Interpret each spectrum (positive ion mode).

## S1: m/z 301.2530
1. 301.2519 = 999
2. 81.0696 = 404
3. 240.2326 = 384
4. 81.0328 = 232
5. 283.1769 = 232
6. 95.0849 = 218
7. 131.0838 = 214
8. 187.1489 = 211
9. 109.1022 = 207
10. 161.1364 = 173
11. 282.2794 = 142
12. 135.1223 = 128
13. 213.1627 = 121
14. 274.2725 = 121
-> Ion formula probably C21H33O+. tR 6.0 min.

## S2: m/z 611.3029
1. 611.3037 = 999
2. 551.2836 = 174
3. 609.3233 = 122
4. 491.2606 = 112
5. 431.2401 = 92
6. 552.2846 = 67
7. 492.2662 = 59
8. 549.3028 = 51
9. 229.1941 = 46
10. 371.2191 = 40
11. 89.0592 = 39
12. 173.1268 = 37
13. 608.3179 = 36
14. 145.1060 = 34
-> Ion formula probably C29H48NaO12+. This scan alone may not settle the call. tR 6.0 min.
Peak assignments: 611.3037 C29H48NaO12+ precursor | 549.3028 C28H46NaO9+ (loss of CH2O3) | 492.2662 C25H41NaO8+• | 431.2401 C23H36NaO6+ (loss of C6H12O6) | 371.2191 C21H32NaO4+ | 229.1941 C17H25+ | 89.0592 C4H9O2+

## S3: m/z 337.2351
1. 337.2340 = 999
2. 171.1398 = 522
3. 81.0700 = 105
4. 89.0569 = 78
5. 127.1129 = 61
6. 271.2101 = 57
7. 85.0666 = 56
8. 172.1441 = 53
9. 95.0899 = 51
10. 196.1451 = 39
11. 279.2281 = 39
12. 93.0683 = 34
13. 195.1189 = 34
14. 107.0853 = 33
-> Ion formula probably C18H34NaO4+. This ion alone may not settle the call. tR 5.8 min.

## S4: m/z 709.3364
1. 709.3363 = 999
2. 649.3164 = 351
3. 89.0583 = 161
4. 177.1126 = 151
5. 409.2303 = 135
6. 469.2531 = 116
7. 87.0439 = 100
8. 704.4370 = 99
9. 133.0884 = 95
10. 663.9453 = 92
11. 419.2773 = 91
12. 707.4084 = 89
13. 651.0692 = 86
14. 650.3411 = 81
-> Ion formula probably C34H54NaO14+. This scan alone may not settle the call. tR 6.0 min.

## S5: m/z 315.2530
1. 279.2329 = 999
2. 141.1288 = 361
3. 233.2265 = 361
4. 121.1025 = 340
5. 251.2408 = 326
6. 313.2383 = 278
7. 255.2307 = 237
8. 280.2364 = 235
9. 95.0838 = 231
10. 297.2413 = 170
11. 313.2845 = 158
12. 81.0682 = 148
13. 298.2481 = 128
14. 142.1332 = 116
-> Ion formula probably C18H35O4+. This ion alone may not settle the call. tR 5.8 min.

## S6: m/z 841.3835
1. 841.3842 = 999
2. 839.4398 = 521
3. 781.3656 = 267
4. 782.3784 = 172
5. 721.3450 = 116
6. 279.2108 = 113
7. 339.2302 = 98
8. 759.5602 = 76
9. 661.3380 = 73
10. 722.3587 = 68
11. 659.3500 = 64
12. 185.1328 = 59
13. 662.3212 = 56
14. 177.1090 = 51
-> Ion formula probably C39H62NaO18+. This ion alone may not settle the call. tR 6.0 min.

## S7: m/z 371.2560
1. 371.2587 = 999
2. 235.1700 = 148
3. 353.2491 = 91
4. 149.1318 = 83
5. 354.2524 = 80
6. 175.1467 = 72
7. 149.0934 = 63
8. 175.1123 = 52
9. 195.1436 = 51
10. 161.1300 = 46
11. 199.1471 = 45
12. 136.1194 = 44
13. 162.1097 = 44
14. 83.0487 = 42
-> The ion is C24H35O3+. This scan alone may not settle the call. tR 5.8 min.

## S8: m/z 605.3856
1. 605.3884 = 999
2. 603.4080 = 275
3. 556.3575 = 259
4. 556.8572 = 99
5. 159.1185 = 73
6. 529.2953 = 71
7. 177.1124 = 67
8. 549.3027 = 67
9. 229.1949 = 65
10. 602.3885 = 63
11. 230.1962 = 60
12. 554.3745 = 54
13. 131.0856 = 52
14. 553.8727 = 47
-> Ion formula probably C29H58NaO11+. This ion alone may not settle the call. tR 6.0 min.

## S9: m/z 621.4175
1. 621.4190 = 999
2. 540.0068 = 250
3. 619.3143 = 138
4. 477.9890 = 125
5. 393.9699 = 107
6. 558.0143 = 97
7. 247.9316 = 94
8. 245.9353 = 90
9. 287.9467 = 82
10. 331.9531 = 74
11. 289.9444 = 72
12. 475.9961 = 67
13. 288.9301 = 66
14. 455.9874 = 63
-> Ion formula probably C30H62NaO11+. This ion alone may not settle the call. tR 5.9 min.

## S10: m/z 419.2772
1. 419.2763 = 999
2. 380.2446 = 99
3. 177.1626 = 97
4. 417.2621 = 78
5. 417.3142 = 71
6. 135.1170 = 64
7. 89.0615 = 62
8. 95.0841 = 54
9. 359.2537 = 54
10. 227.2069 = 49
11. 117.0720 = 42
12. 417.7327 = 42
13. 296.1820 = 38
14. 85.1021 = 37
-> Ion formula probably C25H39O5+. This scan alone may not settle the call. tR 6.0 min.

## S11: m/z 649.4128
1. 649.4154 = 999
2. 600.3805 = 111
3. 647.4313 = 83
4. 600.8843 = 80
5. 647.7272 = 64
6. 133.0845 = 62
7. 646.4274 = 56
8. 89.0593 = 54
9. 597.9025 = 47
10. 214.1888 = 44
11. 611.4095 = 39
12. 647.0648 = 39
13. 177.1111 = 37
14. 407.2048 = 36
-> Ion formula probably C31H62NaO12+. This ion alone may not settle the call. tR 6.0 min.

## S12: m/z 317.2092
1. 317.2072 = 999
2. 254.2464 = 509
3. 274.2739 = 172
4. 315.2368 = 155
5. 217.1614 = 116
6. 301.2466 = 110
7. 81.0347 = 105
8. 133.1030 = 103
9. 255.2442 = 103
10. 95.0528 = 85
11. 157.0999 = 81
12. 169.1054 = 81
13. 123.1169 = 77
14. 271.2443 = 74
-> Small ions: 123.1169 C9H15+. No formula scored well. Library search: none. tR 6.1 min.

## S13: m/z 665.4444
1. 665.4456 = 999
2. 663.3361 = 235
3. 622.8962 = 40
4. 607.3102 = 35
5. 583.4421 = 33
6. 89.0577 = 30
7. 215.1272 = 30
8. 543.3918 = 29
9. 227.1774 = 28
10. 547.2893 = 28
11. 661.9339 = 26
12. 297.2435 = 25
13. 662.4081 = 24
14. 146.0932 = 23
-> Ion formula probably C32H66NaO12+. This ion alone may not settle the call. tR 5.9 min.

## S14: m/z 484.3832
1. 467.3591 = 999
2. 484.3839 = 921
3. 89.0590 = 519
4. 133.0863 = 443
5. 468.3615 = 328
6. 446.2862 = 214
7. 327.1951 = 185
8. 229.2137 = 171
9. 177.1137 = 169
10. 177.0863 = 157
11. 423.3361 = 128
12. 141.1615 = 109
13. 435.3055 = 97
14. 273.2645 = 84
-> Ion formula probably C24H54NO8+. tR 5.9 min.
Candidates for C24H50O8 [M+NH4]+, with the chance of each: CCCCCCCCCCOCCOCCOCCOCCOCCOCCOCCO, p=20% | other, p=80%
Peak assignments: 484.3839 C24H54NO8+ precursor | 467.3591 C24H51O8+ (loss of NH3) | 177.1137 C11H15NO+• | 133.0863 C6H13O3+ | 89.0590 C4H9O2+

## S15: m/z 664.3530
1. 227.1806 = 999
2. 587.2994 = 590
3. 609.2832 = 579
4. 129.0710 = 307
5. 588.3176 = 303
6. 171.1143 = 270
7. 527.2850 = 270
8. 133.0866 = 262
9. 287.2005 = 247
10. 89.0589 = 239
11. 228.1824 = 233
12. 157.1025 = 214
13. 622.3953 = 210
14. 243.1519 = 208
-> Ion formula probably C31H54NO14+. This ion alone may not settle the call. tR 5.8 min.

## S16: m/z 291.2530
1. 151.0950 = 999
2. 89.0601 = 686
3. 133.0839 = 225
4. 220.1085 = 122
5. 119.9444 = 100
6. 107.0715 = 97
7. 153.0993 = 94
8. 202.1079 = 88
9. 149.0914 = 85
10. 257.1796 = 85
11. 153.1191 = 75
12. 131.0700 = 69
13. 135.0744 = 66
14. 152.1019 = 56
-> The ion is C16H35O4+. This scan alone may not settle the call. tR 5.9 min.

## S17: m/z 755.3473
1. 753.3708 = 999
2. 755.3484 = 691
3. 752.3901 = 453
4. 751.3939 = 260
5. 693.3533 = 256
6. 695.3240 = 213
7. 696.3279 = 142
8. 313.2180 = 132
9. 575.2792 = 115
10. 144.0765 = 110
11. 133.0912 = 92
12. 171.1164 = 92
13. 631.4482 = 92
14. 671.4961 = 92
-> Ion formula probably C35H56NaO16+. This ion alone may not settle the call. Much of the strong signal is not assigned to this ion. tR 5.8 min.

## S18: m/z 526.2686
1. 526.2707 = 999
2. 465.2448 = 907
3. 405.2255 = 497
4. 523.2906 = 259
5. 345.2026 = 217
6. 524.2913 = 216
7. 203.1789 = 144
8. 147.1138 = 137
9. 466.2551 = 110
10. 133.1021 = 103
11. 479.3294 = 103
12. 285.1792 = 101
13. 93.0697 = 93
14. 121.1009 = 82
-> Small ions: 121.1009 C9H13+, 93.0697 C7H9+. No formula scored well. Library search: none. tR 5.8 min.

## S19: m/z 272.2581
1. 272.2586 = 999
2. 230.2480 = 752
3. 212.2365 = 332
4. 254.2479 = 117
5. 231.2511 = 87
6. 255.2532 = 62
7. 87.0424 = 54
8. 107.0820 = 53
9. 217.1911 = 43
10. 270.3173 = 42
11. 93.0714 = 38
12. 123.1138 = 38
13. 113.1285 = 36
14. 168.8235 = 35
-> Ion C16H34NO2+, likely [M+H]+ of C16H33NO2; structure open. This scan alone may not settle the call. tR 6.0 min.
Candidates for C16H33NO2 [M+H]+, with the chance of each: CC(=O)NCCCCCCCCCCCCCCO (in silico), p=6% | CCCCCCCCCCCCC(CO)NC(C)=O (in silico), p=4% | other, p=90%
Peak assignments: 272.2586 C16H34NO2+ precursor | 254.2479 C16H32NO+ (loss of H2O) | 230.2480 C14H32NO+ (loss of C2H2O) | 212.2365 C14H30N+ (loss of C2H4O2)

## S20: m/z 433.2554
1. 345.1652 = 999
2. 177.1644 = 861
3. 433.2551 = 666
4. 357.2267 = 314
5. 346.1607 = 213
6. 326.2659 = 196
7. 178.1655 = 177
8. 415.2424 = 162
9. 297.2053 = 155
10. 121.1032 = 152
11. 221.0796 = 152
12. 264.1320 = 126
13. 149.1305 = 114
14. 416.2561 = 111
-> Ion formula probably C23H38NaO6+. tR 5.9 min.
Peak assignments: 433.2551 C23H38NaO6+ precursor | 415.2424 C23H36NaO5+ (loss of H2O) | 357.2267 C19H33O6+ (loss of C4H5Na) | 345.1652 C18H26NaO5+ (loss of C5H12O) | 297.2053 C17H29O4+ (loss of C6H9NaO2) | 221.0796 C12H13O4+ | 177.1644 C13H21+

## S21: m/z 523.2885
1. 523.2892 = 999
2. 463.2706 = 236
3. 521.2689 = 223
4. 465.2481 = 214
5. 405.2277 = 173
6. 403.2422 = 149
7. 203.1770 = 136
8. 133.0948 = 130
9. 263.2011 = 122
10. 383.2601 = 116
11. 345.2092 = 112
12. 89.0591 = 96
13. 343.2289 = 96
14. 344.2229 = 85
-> Ion formula probably C26H44NaO9+. This scan alone may not settle the call. tR 5.8 min.

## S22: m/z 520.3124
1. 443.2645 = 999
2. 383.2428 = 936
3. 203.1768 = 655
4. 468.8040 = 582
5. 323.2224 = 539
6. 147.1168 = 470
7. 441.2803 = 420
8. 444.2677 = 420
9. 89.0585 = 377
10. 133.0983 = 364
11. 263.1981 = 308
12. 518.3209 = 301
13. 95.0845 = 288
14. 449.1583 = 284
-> The ion is C25H46NO10+. This scan alone may not settle the call. tR 5.9 min.

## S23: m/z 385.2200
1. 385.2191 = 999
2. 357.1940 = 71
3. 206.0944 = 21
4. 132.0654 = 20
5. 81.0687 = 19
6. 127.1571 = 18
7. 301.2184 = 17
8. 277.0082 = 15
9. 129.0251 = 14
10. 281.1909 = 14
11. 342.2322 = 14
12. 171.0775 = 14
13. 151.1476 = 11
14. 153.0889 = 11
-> Small ions: 151.1476 C11H19+, 132.0654 C5H10NO3+. No formula scored well. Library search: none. tR 5.8 min.

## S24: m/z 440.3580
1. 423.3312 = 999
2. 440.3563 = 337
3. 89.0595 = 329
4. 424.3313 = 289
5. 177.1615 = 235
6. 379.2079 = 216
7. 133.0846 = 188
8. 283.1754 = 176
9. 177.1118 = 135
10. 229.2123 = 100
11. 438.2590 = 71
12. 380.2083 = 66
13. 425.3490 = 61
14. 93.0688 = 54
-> Ion C22H50NO7+, likely [M+NH4]+ of C22H46O7; structure open. This scan alone may not settle the call. tR 5.9 min.
Candidates for C22H46O7 [M+NH4]+, with the chance of each: CCCCCCCCCCOCCOCCOCCOCCOCCOCCO, p=37% | CCCCCCCCC(C)OCCOCCOCCOCCOCCOCCO (in silico), p=4% | CCCCCC(CCC)COCCOCCOCCOCCOCCOCCO, p=4% | other, p=55%
Peak assignments: 440.3563 C22H50NO7+ precursor | 423.3312 C22H47O7+ (loss of NH3) | 283.1754 C12H27O7+ (loss of C10H23N) | 177.1118 C8H17O4+ | 93.0688 C7H9+ | 89.0595 C4H9O2+

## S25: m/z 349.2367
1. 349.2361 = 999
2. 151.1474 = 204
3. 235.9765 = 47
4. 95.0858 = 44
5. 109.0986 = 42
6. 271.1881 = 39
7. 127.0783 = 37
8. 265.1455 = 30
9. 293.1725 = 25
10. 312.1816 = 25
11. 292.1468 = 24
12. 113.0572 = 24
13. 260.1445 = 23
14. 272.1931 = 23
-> Ion formula probably C21H33O4+. This scan alone may not settle the call. tR 5.8 min.

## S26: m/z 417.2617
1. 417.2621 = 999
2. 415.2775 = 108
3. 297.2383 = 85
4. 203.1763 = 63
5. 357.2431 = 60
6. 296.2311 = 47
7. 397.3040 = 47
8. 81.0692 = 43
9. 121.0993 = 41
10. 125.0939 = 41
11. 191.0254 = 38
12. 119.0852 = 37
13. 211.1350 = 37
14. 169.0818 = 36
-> Small ions: 119.0852 C9H11+, 81.0692 C6H9+. No formula scored well. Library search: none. tR 5.8 min.

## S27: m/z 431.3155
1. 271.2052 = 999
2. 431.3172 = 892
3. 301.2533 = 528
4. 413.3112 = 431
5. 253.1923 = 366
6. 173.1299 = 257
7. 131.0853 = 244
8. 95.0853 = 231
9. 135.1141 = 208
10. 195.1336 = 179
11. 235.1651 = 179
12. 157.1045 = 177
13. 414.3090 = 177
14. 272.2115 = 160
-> The ion is C27H43O4+. tR 6.1 min.

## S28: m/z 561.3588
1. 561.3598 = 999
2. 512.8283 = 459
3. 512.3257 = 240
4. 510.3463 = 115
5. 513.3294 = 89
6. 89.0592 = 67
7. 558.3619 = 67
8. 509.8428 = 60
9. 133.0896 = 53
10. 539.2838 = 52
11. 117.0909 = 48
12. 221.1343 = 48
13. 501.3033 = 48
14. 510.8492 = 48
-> Ion formula probably C27H54NaO10+. This ion alone may not settle the call. tR 6.0 min.

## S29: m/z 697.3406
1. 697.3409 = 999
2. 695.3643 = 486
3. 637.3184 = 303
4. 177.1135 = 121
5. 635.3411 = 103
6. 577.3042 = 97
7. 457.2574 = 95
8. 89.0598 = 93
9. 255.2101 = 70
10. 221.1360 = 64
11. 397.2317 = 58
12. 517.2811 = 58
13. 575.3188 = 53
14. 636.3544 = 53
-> Ion formula probably C33H54NaO14+. This scan alone may not settle the call. tR 6.1 min.

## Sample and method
Sample origin: Homo sapiens
Acquired on: maXis impact HD
Study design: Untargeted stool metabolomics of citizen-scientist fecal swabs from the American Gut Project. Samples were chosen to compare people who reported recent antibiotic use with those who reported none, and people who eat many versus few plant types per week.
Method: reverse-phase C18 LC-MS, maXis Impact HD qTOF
Material: stool (fecal swab)
Extract: 90% ethanol-water
Data set: American Gut Phase 1 - Metabolomics
Keywords: human, stool, fecal, metabolome
